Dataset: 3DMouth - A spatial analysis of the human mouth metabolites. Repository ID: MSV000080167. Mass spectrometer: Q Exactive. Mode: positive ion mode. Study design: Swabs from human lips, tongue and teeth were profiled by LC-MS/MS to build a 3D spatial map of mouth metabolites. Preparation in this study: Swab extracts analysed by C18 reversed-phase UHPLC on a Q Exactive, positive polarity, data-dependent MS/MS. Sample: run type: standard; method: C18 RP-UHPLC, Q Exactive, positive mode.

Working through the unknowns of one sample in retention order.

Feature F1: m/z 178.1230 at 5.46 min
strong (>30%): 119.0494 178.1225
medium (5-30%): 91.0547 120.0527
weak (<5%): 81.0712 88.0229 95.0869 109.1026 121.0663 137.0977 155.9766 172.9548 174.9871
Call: Ion formula C11H16NO+; adduct and structure open. This scan alone may not settle the call.
Peak formulas, by exact mass: 91.0547 = C7H7+ loss of C4H9NO; 95.0869 = C7H11+ loss of C4H5NO; 119.0494 = C8H7O+ loss of C3H9N; 178.1225 = precursor

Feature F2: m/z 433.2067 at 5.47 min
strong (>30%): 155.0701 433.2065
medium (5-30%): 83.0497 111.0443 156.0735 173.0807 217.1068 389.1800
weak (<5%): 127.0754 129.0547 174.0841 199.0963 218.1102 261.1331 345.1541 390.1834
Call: Tentatively 1,4,7,14,17,20-hexaoxacyclohexacosane-8,13,21,26-tetrone, O=C1CCCCC(=O)OCCOCCOC(=O)CCCCC(=O)OCCOCCO1 (C20H32O10, [M+H]+). Class: Carboxylic acids and derivatives.
Peak formulas, by exact mass: 83.0497 = C5H7O+; 111.0443 = C6H7O2+; 127.0754 = C7H11O2+; 129.0547 = C6H9O3+; 155.0701 = C8H11O3+; 173.0807 = C8H13O4+; 217.1068 = C10H17O5+; 389.1800 = C18H29O9+ loss of C2H4O; 433.2065 = precursor
Candidates for C20H32O10 [M+H]+, with the chance of each: 1,4,7,14,17,20-hexaoxacyclohexacosane-8,13,21,26-tetrone, O=C1CCCCC(=O)OCCOCCOC(=O)CCCCC(=O)OCCOCCO1: 67%; something else: 33%

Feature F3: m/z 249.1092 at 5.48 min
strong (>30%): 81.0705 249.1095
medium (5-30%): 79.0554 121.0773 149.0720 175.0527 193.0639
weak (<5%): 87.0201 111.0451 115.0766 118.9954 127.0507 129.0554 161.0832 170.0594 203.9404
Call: C12H18NaO4+; most likely C12H18O4 as [M+Na]+. No structure assigned.
Peak formulas, by exact mass: 79.0554 = C6H7+; 81.0705 = C6H9+; 111.0451 = C6H7O2+; 115.0766 = C6H11O2+; 129.0554 = C6H9O3+; 161.0832 = C7H13O4+ loss of C5H5Na; 249.1095 = precursor

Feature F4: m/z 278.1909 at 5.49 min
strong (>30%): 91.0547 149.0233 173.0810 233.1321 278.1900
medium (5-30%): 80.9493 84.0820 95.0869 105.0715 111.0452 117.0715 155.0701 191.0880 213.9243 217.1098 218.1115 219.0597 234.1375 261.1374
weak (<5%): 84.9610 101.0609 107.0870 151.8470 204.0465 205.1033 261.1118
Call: Ion formula C20H24N+; adduct and structure open.

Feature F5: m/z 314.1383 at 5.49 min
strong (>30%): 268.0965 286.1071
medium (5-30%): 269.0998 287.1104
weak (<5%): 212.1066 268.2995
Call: Likely Coumarin 314, CCOC(=O)c1cc2cc3c4c(c2oc1=O)CCCN4CCC3 (C18H19NO4, [M+H]+).
Peak formulas, by exact mass: 268.0965 = C16H14NO3+ loss of C2H6O; 286.1071 = C16H16NO4+ loss of C2H4
Candidates for C18H19NO4 [M+H]+, with the chance of each: Coumarin 314, CCOC(=O)c1cc2cc3c4c(c2oc1=O)CCCN4CCC3: 74%; something else: 26%

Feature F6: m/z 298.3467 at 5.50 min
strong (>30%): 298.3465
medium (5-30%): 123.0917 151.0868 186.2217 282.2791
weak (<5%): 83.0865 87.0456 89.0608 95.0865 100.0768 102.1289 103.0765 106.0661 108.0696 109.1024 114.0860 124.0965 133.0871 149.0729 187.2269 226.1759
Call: Ion formula C20H44N+; adduct and structure open. This scan alone may not settle the call.

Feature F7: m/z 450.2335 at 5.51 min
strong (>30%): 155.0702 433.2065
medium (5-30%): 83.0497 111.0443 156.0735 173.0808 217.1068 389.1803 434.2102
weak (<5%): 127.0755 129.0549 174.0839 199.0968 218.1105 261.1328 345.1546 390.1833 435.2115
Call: Likely 1,4,7,14,17,20-hexaoxacyclohexacosane-8,13,21,26-tetrone, O=C1CCCCC(=O)OCCOCCOC(=O)CCCCC(=O)OCCOCCO1 (C20H32O10, [M+NH4]+). Class: Carboxylic acids and derivatives.
Peak formulas, by exact mass: 83.0497 = C5H7O+; 111.0443 = C6H7O2+; 155.0702 = C8H11O3+; 173.0808 = C8H13O4+; 217.1068 = C10H17O5+; 389.1803 = C18H29O9+ loss of C2H7NO; 433.2065 = C20H33O10+ loss of NH3
Candidates for C20H32O10 [M+NH4]+, with the chance of each: 1,4,7,14,17,20-hexaoxacyclohexacosane-8,13,21,26-tetrone, O=C1CCCCC(=O)OCCOCCOC(=O)CCCCC(=O)OCCOCCO1: 74%; something else: 26%

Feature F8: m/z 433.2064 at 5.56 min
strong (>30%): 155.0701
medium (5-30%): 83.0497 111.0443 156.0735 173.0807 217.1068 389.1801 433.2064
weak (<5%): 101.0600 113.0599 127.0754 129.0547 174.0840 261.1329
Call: Tentatively 1,4,7,14,17,20-hexaoxacyclohexacosane-8,13,21,26-tetrone, O=C1CCCCC(=O)OCCOCCOC(=O)CCCCC(=O)OCCOCCO1 (C20H32O10, [M+H]+). Class: Carboxylic acids and derivatives.
Peak formulas, by exact mass: 83.0497 = C5H7O+; 111.0443 = C6H7O2+; 127.0754 = C7H11O2+; 129.0547 = C6H9O3+; 155.0701 = C8H11O3+; 173.0807 = C8H13O4+; 217.1068 = C10H17O5+; 389.1801 = C18H29O9+ loss of C2H4O; 433.2064 = precursor
Candidates for C20H32O10 [M+H]+, with the chance of each: 1,4,7,14,17,20-hexaoxacyclohexacosane-8,13,21,26-tetrone, O=C1CCCCC(=O)OCCOCCOC(=O)CCCCC(=O)OCCOCCO1: 67%; something else: 33%

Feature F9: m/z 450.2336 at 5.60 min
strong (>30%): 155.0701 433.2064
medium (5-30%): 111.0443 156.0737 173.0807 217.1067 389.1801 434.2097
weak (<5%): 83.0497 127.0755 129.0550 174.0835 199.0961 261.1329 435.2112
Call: Likely 1,4,7,14,17,20-hexaoxacyclohexacosane-8,13,21,26-tetrone, O=C1CCCCC(=O)OCCOCCOC(=O)CCCCC(=O)OCCOCCO1 (C20H32O10, [M+NH4]+). Class: Carboxylic acids and derivatives.
Peak formulas, by exact mass: 83.0497 = C5H7O+; 111.0443 = C6H7O2+; 155.0701 = C8H11O3+; 173.0807 = C8H13O4+; 217.1067 = C10H17O5+; 389.1801 = C18H29O9+ loss of C2H7NO; 433.2064 = C20H33O10+ loss of NH3
Candidates for C20H32O10 [M+NH4]+, with the chance of each: 1,4,7,14,17,20-hexaoxacyclohexacosane-8,13,21,26-tetrone, O=C1CCCCC(=O)OCCOCCOC(=O)CCCCC(=O)OCCOCCO1: 74%; something else: 26%

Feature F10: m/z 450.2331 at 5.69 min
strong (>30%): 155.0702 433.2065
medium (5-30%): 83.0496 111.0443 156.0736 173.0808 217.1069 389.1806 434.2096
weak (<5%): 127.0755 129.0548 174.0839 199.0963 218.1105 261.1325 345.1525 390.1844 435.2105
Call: Likely 1,4,7,14,17,20-hexaoxacyclohexacosane-8,13,21,26-tetrone, O=C1CCCCC(=O)OCCOCCOC(=O)CCCCC(=O)OCCOCCO1 (C20H32O10, [M+NH4]+). Class: Carboxylic acids and derivatives.
Peak formulas, by exact mass: 83.0496 = C5H7O+; 111.0443 = C6H7O2+; 155.0702 = C8H11O3+; 173.0808 = C8H13O4+; 217.1069 = C10H17O5+; 389.1806 = C18H29O9+ loss of C2H7NO; 433.2065 = C20H33O10+ loss of NH3
Candidates for C20H32O10 [M+NH4]+, with the chance of each: 1,4,7,14,17,20-hexaoxacyclohexacosane-8,13,21,26-tetrone, O=C1CCCCC(=O)OCCOCCOC(=O)CCCCC(=O)OCCOCCO1: 74%; something else: 26%

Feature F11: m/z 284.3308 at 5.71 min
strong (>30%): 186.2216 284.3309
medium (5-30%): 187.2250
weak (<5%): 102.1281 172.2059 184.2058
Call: Best ion formula, uncertain: C19H42N+.
Peak formulas, by exact mass: 102.1281 = C6H16N+; 186.2216 = C12H28N+ loss of C7H14; 284.3309 = precursor

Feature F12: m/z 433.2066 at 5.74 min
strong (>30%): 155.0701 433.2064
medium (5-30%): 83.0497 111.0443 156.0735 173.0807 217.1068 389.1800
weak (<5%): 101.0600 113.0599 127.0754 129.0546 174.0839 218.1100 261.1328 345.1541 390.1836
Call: Tentatively 1,4,7,14,17,20-hexaoxacyclohexacosane-8,13,21,26-tetrone, O=C1CCCCC(=O)OCCOCCOC(=O)CCCCC(=O)OCCOCCO1 (C20H32O10, [M+H]+). Class: Carboxylic acids and derivatives.
Peak formulas, by exact mass: 83.0497 = C5H7O+; 111.0443 = C6H7O2+; 127.0754 = C7H11O2+; 155.0701 = C8H11O3+; 173.0807 = C8H13O4+; 217.1068 = C10H17O5+; 389.1800 = C18H29O9+ loss of C2H4O; 433.2064 = precursor
Candidates for C20H32O10 [M+H]+, with the chance of each: 1,4,7,14,17,20-hexaoxacyclohexacosane-8,13,21,26-tetrone, O=C1CCCCC(=O)OCCOCCOC(=O)CCCCC(=O)OCCOCCO1: 67%; something else: 33%

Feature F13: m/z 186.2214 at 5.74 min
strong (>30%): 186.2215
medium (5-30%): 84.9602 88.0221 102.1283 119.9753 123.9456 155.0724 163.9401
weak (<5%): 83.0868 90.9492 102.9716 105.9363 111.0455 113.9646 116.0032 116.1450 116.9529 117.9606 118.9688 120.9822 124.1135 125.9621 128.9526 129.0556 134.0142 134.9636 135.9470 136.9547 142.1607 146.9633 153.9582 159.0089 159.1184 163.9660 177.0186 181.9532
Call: Best ion formula, uncertain: C12H28N+. Possibly formed in the source.

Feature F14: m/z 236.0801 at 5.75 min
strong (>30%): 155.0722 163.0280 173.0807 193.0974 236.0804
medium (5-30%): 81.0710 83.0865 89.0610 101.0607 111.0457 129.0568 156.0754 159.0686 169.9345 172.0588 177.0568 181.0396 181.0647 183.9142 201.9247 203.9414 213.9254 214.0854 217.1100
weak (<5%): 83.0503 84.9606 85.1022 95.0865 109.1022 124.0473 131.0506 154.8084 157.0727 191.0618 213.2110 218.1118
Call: Low-mass fragments fit 89.0610 C4H9O2+, 83.0865 C6H11+, 81.0710 C6H9+.

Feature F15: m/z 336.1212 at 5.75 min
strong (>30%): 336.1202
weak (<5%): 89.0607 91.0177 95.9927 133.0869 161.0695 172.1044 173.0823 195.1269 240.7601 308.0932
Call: Tentatively Coumarin 314, CCOC(=O)c1cc2cc3c4c(c2oc1=O)CCCN4CCC3 (C18H19NO4, [M+Na]+). This scan alone may not settle the call.
Peak formulas, by exact mass: 173.0823 = C8H13O4+; 308.0932 = C16H15NNaO4+ loss of C2H4; 336.1202 = precursor
Candidates for C18H19NO4 [M+Na]+, with the chance of each: Coumarin 314, CCOC(=O)c1cc2cc3c4c(c2oc1=O)CCCN4CCC3: 63%; something else: 37%
